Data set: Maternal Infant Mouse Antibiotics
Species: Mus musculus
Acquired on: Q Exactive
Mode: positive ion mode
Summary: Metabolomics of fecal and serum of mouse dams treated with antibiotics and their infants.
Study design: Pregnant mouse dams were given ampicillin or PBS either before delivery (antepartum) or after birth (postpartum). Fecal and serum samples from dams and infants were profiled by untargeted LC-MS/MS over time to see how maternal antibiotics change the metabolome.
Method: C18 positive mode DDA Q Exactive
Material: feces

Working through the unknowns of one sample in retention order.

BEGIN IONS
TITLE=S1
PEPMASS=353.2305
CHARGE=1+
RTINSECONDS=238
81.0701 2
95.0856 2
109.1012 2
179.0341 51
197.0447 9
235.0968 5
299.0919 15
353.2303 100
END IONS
Best ion formula, uncertain: C18H34NaO5+.

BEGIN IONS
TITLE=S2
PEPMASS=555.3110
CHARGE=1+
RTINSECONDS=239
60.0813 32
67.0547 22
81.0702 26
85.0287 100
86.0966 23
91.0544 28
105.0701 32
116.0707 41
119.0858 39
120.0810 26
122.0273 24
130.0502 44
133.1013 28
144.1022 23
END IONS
Ranked ion formulas (unconfirmed): C28H47N2O7S+ (100% of fragment height). Assuming C28H47N2O7S+: fragments: 144.1022 C7H14NO2+, 133.1013 C10H13+, 130.0502 C5H8NO3+, 122.0273 C3H8NO2S+, 120.0810 C8H10N+, 119.0858 C9H11+, 116.0707 C5H10NO2+, 105.0701 C8H9+, 91.0544 C7H7+, 86.0966 C5H12N+, 85.0287 C4H5O2+, 81.0702 C6H9+, 67.0547 C5H7+, 60.0813 C3H10N+.

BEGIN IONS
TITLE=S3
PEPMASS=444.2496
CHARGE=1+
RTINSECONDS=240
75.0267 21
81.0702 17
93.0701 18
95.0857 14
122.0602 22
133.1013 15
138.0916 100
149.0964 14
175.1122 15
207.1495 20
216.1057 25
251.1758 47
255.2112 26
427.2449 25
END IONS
By mass alone: 149.0964 C10H13O+, 138.0916 C8H12NO+, 133.1013 C10H13+, 122.0602 C7H8NO+, 95.0857 C7H11+, 93.0701 C7H9+, 81.0702 C6H9+.

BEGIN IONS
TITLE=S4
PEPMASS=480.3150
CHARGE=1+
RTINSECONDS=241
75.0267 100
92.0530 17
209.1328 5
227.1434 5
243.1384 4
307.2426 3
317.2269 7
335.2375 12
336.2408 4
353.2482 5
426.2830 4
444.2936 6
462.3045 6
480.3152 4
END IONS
Tentatively CSCCNC(=O)CCC(C)C1CCC2C3C(=O)CC4CC(O)CCC4(C)C3CC(O)C12C or a related isomer (C27H45NO4S, [M+H]+).
Peak assignments: 480.3152 = precursor | 462.3045 = C27H44NO3S+ | 444.2936 = C27H42NO2S+ | 353.2482 = C24H33O2+ | 335.2375 = C24H31O+ | 317.2269 = C24H29+ | 227.1434 = C16H19O+ | 209.1328 = C16H17+ | 92.0530 = C3H10NS+ | 75.0267 = C3H7S+
Possible structures for C27H45NO4S [M+H]+ (probability): CSCCNC(=O)CCC(C)C1CCC2C3C(=O)CC4CC(O)CCC4(C)C3CC(O)C12C: 0.32 | none of these: 0.68

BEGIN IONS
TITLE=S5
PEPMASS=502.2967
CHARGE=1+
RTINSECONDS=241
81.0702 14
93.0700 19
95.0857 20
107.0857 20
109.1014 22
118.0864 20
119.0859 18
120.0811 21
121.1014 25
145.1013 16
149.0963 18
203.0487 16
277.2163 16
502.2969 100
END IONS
Ion C27H45NNaO4S+, likely [M+Na]+ of C27H45NO4S; structure open. Class: Steroids and steroid derivatives. This ion alone may not settle the call.
Peak assignments: 502.2969 = precursor | 277.2163 = C18H29O2+ | 149.0963 = C10H13O+ | 145.1013 = C11H13+ | 121.1014 = C9H13+ | 120.0811 = C8H10N+ | 119.0859 = C9H11+ | 118.0864 = C5H12NO2+ | 109.1014 = C8H13+ | 107.0857 = C8H11+ | 95.0857 = C7H11+ | 93.0700 = C7H9+ | 81.0702 = C6H9+

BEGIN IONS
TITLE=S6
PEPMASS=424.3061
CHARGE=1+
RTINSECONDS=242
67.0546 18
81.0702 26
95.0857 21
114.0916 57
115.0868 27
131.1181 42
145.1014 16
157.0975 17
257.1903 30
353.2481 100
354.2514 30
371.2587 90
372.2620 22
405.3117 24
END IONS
Composition C24H42NO5+; not identified further. Class: Steroids and steroid derivatives. This scan alone may not settle the call.
Peak assignments: 371.2587 = C24H35O3+ | 353.2481 = C24H33O2+ | 145.1014 = C11H13+ | 95.0857 = C7H11+ | 81.0702 = C6H9+ | 67.0546 = C5H7+

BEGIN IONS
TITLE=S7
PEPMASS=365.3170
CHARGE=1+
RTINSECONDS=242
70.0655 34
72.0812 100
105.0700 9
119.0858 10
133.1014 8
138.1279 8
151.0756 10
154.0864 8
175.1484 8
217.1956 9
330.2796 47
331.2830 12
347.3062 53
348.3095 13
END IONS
Tentatively the lipid FA 18:3;O amide of putrescine (C22H40N2O2, [M+H]+).
Peak assignments: 347.3062 = C22H39N2O+ | 330.2796 = C22H36NO+ | 217.1956 = C16H25+ | 175.1484 = C13H19+ | 154.0864 = C8H12NO2+ | 151.0756 = C9H11O2+ | 138.1279 = C9H16N+ | 133.1014 = C10H13+ | 119.0858 = C9H11+ | 105.0700 = C8H9+ | 72.0812 = C4H10N+ | 70.0655 = C4H8N+

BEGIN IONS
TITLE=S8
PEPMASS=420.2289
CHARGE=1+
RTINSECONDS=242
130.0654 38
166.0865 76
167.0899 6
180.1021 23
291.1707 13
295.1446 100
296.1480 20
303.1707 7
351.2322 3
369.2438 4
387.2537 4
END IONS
Best ion formula, uncertain: C25H30N3O3+.
Peak assignments: 303.1707 = C17H23N2O3+ | 295.1446 = C18H19N2O2+ | 291.1707 = C16H23N2O3+ | 180.1021 = C10H14NO2+ | 166.0865 = C9H12NO2+ | 130.0654 = C9H8N+

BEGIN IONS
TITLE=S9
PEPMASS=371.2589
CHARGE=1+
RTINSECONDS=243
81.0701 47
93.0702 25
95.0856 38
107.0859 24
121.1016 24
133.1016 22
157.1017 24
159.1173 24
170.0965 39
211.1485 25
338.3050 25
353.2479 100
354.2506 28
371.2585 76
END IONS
Neutral losses: H2O to 353.2479. By mass alone: 170.0965 C12H12N+, 159.1173 C12H15+, 157.1017 C12H13+, 133.1016 C10H13+, 121.1016 C9H13+, 107.0859 C8H11+, 95.0856 C7H11+, 93.0702 C7H9+, 81.0701 C6H9+.

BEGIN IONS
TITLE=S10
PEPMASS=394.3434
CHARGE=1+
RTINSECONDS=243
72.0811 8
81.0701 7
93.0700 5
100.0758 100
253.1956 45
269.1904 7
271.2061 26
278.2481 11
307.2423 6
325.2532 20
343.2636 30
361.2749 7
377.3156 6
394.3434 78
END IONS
Best ion formula, uncertain: C23H44N3O2+.

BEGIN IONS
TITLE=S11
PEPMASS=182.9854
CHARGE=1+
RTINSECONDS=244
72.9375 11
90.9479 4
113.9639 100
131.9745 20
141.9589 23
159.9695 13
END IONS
Likely inorganic or metal-containing ion.

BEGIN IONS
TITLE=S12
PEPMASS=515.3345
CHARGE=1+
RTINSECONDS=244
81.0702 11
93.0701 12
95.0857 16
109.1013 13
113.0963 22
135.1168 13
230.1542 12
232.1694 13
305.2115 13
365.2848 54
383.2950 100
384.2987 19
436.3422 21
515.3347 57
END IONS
Best ion formula, uncertain: C29H48NaO6+. This scan alone may not settle the call.
Peak assignments: 515.3347 = precursor | 383.2950 = C26H39O2+ | 365.2848 = C26H37O+ | 305.2115 = C19H29O3+ | 135.1168 = C10H15+ | 113.0963 = C7H13O+ | 109.1013 = C8H13+ | 95.0857 = C7H11+ | 93.0701 = C7H9+ | 81.0702 = C6H9+

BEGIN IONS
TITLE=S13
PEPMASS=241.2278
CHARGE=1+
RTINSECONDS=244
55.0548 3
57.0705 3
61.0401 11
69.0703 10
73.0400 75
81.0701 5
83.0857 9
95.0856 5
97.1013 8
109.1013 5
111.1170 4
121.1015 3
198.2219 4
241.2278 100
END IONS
Ion C14H29N2O+, likely [M+H]+ of C14H28N2O; structure open.
Peak assignments: 241.2278 = precursor | 198.2219 = C13H28N+ | 111.1170 = C8H15+ | 109.1013 = C8H13+ | 97.1013 = C7H13+ | 95.0856 = C7H11+ | 83.0857 = C6H11+ | 81.0701 = C6H9+ | 73.0400 = C2H5N2O+ | 69.0703 = C5H9+ | 55.0548 = C4H7+
Possible structures for C14H28N2O [M+H]+ (probability): 4-undecylimidazolidin-2-one, CCCCCCCCCCCC1CNC(=O)N1: 0.08 | 5,5-dipentyl-1,3-diazinan-2-one, CCCCCC1(CCCCC)CNC(=O)NC1: 0.07 | 4,5,6-tri(propan-2-yl)-1,3-diazepan-2-one, CC(C)C1CNC(=O)NC(C(C)C)C1C(C)C: 0.04 | CCCCCC1(CCCCC)CCNC(=O)N1 (in silico): 0.03 | none of these: 0.78

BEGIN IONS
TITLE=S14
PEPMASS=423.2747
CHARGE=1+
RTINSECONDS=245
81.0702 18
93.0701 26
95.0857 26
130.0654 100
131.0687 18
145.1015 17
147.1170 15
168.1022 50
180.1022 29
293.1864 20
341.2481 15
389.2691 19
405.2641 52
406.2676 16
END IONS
Composition C24H39O6+; not identified further. This scan alone may not settle the call.

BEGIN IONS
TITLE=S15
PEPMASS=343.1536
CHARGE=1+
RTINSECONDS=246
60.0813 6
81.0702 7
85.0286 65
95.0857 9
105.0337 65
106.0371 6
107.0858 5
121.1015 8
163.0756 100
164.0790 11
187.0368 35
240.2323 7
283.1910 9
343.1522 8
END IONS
Likely Di(propylene glycol) dibenzoate, CC(COCC(C)OC(=O)c1ccccc1)OC(=O)c1ccccc1 or a close isomer (C20H22O5, [M+H]+).
Peak assignments: 343.1522 = precursor | 163.0756 = C10H11O2+ | 121.1015 = C9H13+ | 107.0858 = C8H11+ | 105.0337 = C7H5O+ | 95.0857 = C7H11+ | 85.0286 = C4H5O2+ | 81.0702 = C6H9+
Possible structures for C20H22O5 [M+H]+ (probability): Di(propylene glycol) dibenzoate, CC(COCC(C)OC(=O)c1ccccc1)OC(=O)c1ccccc1: 0.23 | 2-(2-benzoyloxypropoxy)propyl benzoate, CC(COC(=O)c1ccccc1)OCC(C)OC(=O)c1ccccc1: 0.10 | 3-(3-benzoyloxypropoxy)propyl benzoate, O=C(OCCCOCCCOC(=O)c1ccccc1)c1ccccc1: 0.03 | none of these: 0.64

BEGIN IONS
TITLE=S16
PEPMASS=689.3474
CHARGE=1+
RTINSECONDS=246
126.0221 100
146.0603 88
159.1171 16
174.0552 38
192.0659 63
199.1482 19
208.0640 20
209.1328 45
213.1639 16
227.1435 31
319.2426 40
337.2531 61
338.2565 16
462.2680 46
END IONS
Best ion formula, uncertain: C36H53N2O9S+.
Peak assignments: 462.2680 = C26H40NO4S+ | 227.1435 = C16H19O+ | 213.1639 = C16H21+ | 208.0640 = C7H14NO4S+ | 199.1482 = C15H19+ | 192.0659 = C10H10NO3+ | 174.0552 = C10H8NO2+ | 159.1171 = C12H15+ | 146.0603 = C9H8NO+ | 126.0221 = C2H8NO3S+

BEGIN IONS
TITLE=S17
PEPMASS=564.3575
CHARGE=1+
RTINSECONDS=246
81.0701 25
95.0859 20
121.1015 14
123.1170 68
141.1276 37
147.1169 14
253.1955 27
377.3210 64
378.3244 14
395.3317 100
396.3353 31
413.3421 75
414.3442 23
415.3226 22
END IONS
Ion C28H54NO8S+, likely [M+NH4]+ of C28H50O8S; structure open.

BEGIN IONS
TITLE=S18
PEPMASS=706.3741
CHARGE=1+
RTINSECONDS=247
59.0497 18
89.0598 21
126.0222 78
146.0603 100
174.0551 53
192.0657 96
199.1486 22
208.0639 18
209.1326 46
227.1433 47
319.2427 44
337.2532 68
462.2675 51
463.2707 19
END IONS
Best ion formula, uncertain: C36H56N3O9S+.
Peak assignments: 462.2675 = C26H40NO4S+ | 227.1433 = C16H19O+ | 208.0639 = C7H14NO4S+ | 199.1486 = C15H19+ | 192.0657 = C10H10NO3+ | 174.0551 = C10H8NO2+ | 146.0603 = C9H8NO+ | 126.0222 = C2H8NO3S+ | 59.0497 = C3H7O+

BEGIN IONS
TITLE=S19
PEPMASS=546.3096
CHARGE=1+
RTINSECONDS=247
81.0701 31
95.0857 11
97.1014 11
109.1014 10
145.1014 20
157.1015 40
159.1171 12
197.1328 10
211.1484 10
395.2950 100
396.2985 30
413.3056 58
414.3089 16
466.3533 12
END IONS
Ion C27H48NO8S+, likely [M+NH4]+ of C27H44O8S; structure open.

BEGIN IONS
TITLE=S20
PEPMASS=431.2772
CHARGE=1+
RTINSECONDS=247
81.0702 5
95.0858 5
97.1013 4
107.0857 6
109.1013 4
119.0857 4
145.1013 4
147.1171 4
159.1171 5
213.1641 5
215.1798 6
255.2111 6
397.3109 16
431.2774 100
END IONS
Best ion formula, uncertain: C24H40NaO5+.
Peak assignments: 431.2774 = precursor | 255.2111 = C19H27+ | 215.1798 = C16H23+ | 213.1641 = C16H21+ | 159.1171 = C12H15+ | 147.1171 = C11H15+ | 145.1013 = C11H13+ | 119.0857 = C9H11+ | 109.1013 = C8H13+ | 107.0857 = C8H11+ | 97.1013 = C7H13+ | 95.0858 = C7H11+ | 81.0702 = C6H9+

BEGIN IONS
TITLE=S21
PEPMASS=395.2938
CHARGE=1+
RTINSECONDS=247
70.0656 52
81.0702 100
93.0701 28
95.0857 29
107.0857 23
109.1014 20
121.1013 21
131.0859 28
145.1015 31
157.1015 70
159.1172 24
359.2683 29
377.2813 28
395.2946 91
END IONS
By mass alone: 159.1172 C12H15+, 157.1015 C12H13+, 145.1015 C11H13+, 131.0859 C10H11+, 121.1013 C9H13+, 109.1014 C8H13+, 107.0857 C8H11+, 95.0857 C7H11+, 93.0701 C7H9+, 81.0702 C6H9+, 70.0656 C4H8N+. Often a marker: 70.0656 (proline immonium); isomers are possible.

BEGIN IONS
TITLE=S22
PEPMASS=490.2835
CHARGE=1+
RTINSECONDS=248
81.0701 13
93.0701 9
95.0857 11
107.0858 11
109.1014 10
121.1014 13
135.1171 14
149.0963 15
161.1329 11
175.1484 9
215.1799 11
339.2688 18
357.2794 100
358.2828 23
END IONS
Composition C24H44NO7S+; not identified further.

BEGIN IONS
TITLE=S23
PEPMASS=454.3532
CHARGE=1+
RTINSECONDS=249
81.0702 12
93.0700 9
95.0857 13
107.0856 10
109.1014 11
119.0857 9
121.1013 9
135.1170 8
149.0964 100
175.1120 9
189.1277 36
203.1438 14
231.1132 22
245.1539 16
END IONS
Ranked ion formulas (unconfirmed): C26H48NO5+ (90% of fragment height). Assuming C26H48NO5+: peaks explained: 245.1539 C16H21O2+, 203.1438 C14H19O+, 189.1277 C13H17O+, 175.1120 C12H15O+, 149.0964 C10H13O+, 135.1170 C10H15+, 121.1013 C9H13+, 119.0857 C9H11+, 109.1014 C8H13+, 107.0856 C8H11+, 95.0857 C7H11+, 93.0700 C7H9+, 81.0702 C6H9+.

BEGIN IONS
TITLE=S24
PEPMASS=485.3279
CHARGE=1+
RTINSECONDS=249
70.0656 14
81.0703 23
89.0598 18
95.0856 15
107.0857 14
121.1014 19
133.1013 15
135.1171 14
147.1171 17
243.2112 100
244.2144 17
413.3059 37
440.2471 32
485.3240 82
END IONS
By mass alone: 147.1171 C11H15+, 135.1171 C10H15+, 133.1013 C10H13+, 121.1014 C9H13+, 107.0857 C8H11+, 95.0856 C7H11+, 89.0598 C4H9O2+, 81.0703 C6H9+, 70.0656 C4H8N+. Often a marker: 89.0598 (polyethylene glycol unit); isomers are possible.

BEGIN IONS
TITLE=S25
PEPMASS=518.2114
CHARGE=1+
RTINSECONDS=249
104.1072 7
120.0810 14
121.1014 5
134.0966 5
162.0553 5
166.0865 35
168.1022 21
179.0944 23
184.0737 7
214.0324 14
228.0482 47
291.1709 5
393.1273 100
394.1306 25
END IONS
By mass alone: 134.0966 C9H12N+, 120.0810 C8H10N+, 104.1072 C5H14NO+. Ranked ion formulas (unconfirmed): C29H32N3O4S+ (93% of fragment height).

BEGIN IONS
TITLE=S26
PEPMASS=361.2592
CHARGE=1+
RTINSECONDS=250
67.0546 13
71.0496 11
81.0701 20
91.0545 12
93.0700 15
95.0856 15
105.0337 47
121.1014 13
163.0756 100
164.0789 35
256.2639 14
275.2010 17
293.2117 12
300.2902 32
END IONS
Tentatively the lipid FA 18:1;O4 methyl ester (C19H36O6, [M+H]+).
Peak assignments: 293.2117 = C18H29O3+ | 275.2010 = C18H27O2+ | 163.0756 = C10H11O2+ | 121.1014 = C9H13+ | 105.0337 = C7H5O+ | 95.0856 = C7H11+ | 93.0700 = C7H9+ | 91.0545 = C7H7+ | 81.0701 = C6H9+ | 71.0496 = C4H7O+ | 67.0546 = C5H7+

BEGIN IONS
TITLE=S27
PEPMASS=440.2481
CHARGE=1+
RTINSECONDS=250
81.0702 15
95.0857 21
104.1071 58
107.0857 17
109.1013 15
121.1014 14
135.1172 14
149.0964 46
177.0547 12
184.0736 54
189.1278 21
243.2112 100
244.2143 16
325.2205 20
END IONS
Ranked ion formulas (unconfirmed): C23H38NO5S+ (96% of fragment height). Assuming C23H38NO5S+: fragments: 325.2205 C19H33O2S+, 243.2112 C18H27+, 189.1278 C13H17O+, 177.0547 C10H9O3+, 149.0964 C10H13O+, 135.1172 C10H15+, 121.1014 C9H13+, 109.1013 C8H13+, 107.0857 C8H11+, 104.1071 C5H14NO+, 95.0857 C7H11+, 81.0702 C6H9+.

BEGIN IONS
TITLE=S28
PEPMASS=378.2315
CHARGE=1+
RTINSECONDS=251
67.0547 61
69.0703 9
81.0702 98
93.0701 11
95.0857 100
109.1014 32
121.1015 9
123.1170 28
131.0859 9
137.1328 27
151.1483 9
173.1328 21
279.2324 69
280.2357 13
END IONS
Ion C18H36NO5S+, likely [M+NH4]+ of C18H32O5S; structure open.
Peak assignments: 279.2324 = C18H31O2+ | 173.1328 = C13H17+ | 151.1483 = C11H19+ | 137.1328 = C10H17+ | 131.0859 = C10H11+ | 123.1170 = C9H15+ | 121.1015 = C9H13+ | 109.1014 = C8H13+ | 95.0857 = C7H11+ | 93.0701 = C7H9+ | 81.0702 = C6H9+ | 69.0703 = C5H9+ | 67.0547 = C5H7+

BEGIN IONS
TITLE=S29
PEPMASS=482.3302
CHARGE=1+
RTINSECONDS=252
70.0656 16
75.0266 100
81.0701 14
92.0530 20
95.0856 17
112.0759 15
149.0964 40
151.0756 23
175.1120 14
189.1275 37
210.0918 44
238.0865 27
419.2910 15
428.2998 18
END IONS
Best ion formula, uncertain: C27H48NO4S+.
Peak assignments: 428.2998 = C27H42NOS+ | 210.0918 = C14H12NO+ | 189.1275 = C13H17O+ | 175.1120 = C12H15O+ | 151.0756 = C9H11O2+ | 149.0964 = C10H13O+ | 112.0759 = C6H10NO+ | 95.0856 = C7H11+ | 92.0530 = C3H10NS+ | 81.0701 = C6H9+ | 75.0266 = C3H7S+ | 70.0656 = C4H8N+
Possible structures for C27H47NO4S [M+H]+ (probability): CSCCNC(=O)CCC(C)C1CCC2C3C(O)C(O)C4CC(O)CCC4(C)C3CCC12C: 0.41 | CSCCNC(=O)CCC(C)C1CCC2C3C(O)CC4CC(O)CCC4(C)C3CC(O)C12C: 0.19 | none of these: 0.40
